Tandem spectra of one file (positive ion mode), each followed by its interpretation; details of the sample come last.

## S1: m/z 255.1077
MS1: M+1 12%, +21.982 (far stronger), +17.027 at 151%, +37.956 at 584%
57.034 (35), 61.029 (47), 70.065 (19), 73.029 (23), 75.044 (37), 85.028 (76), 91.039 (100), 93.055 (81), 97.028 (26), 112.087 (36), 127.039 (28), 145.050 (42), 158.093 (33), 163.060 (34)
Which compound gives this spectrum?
Losses from the precursor: C6H10O5 to 93.055, C6H12O6 to 75.044. By mass alone: 163.060 C6H11O5+, 158.093 C6H12N3O2+, 112.087 C5H10N3+, 93.055 C3H9O3+, 91.039 C3H7O3+, 75.044 C3H7O2+, 73.029 C3H5O2+, 70.065 C4H8N+, 61.029 C2H5O2+, 57.034 C3H5O+. Elutes at 463 s. Collision energy 30.

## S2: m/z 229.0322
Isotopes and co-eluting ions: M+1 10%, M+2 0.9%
70.065 (1), 95.024 (1), 113.035 (9), 125.021 (1, C4H6NaO3+ (loss of C3H4O4)), 127.000 (2, C3H4NaO4+ (loss of C4H6O3)), 139.037 (4, C5H8NaO3+ (loss of C2H2O4)), 142.086 (1), 143.032 (2, C4H8NaO4+ (loss of C3H2O3)), 167.031 (1, C6H8NaO4+ (loss of CH2O3)), 183.027 (2, C6H8NaO5+ (loss of CH2O2)), 185.042 (5, C6H10NaO5+ (loss of CO2)), 229.032 (100, C7H10NaO7+ (precursor))
What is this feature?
Ion C7H10NaO7+, likely [M+Na]+ of C7H10O7; structure open. (p = 0.97). Elutes at 466 s. Collision energy 30.
Possible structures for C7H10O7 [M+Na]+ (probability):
- O=C(O)CC(=O)OCCC(O)C(=O)O (in silico) 0.13
- not listed 0.87

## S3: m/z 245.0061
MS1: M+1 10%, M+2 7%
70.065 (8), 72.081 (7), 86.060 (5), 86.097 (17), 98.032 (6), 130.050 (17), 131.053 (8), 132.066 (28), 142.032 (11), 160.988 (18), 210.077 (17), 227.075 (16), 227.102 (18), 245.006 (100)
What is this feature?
No annotation. Elutes at 466 s. Collision energy 30.

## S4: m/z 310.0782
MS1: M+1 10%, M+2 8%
148.025 (100, C5H10NS2+ (loss of C6H10O5)), 213.123 (2), 310.077 (8, C11H20NO5S2+ (precursor))
Best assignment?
Tentative composition C11H20NO5S2+. (p = 0.51). Elutes at 466 s. Collision energy 30.
Possible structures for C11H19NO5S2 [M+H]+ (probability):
- CSC=CCC(=N)SC1OC(CO)C(O)C(O)C1O (in silico) 0.12
- not listed 0.88

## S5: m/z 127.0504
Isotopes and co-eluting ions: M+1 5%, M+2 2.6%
81.045 (100, C4H5N2+ (loss of CH2O2)), 99.055 (3), 127.050 (31, C5H7N2O2+ (precursor))
What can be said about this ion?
Likely 4-imidazoleacetic acid, O=C(O)Cc1cnc[nH]1 (C5H6N2O2, [M+H]+). Class: Azoles. (p = 0.79). Elutes at 466 s. Collision energy 30.
Possible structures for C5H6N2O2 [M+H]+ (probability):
- 4-imidazoleacetic acid, O=C(O)Cc1cnc[nH]1 0.79
- not listed 0.21

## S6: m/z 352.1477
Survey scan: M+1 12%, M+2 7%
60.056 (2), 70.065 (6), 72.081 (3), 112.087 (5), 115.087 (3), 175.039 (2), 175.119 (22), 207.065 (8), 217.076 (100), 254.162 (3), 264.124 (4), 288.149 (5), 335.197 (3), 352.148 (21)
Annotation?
By mass alone: 70.065 C4H8N+. Ranked ion formulas (unconfirmed): C20H22N3OS+ (54% of fragment height). Elutes at 467 s. Collision energy 30.

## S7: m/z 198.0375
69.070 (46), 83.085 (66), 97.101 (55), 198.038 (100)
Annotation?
The ion is C6H9NNaO5+. Another ion of the same compound would help confirm this. The spectrum may be mixed. Elutes at 468 s. Collision energy 30.

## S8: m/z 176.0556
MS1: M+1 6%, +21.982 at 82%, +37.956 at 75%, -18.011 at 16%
85.065 (2), 87.008 (4), 88.039 (16, C3H6NO2+ (loss of C3H4O3)), 90.055 (18, C3H8NO2+ (loss of C3H2O3)), 112.040 (5, C5H6NO2+ (loss of CH2O2 + H2O)), 116.071 (6), 130.050 (100, C5H8NO3+ (loss of CH2O2)), 130.123 (13), 158.045 (11, C6H8NO4+ (loss of H2O)), 158.081 (5), 176.056 (4, C6H10NO5+ (precursor))
Annotation?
Tentatively Alanine, N-(carboxyacetyl)-, CC(NC(=O)CC(=O)O)C(=O)O (C6H9NO5, [M+H]+). Class: Carboxylic acids and derivatives. (p = 0.64). Elutes at 468 s. Collision energy 30.
Possible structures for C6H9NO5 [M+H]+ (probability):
- Alanine, N-(carboxyacetyl)-, CC(NC(=O)CC(=O)O)C(=O)O 0.64
- 3-hydroxy-2-(2-oxopropanoylamino)propanoic acid, CC(=O)C(=O)NC(CO)C(=O)O 0.05
- not listed 0.31

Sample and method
Organism or sample type: Arabidopsis thaliana
Acquired on: Thermo Q Exactive HF hybrid Orbitrap
Material: plant tissue
Method: HILIC amide, positive mode
Dataset: Arabidopsis Nit1 knockout metabolomics
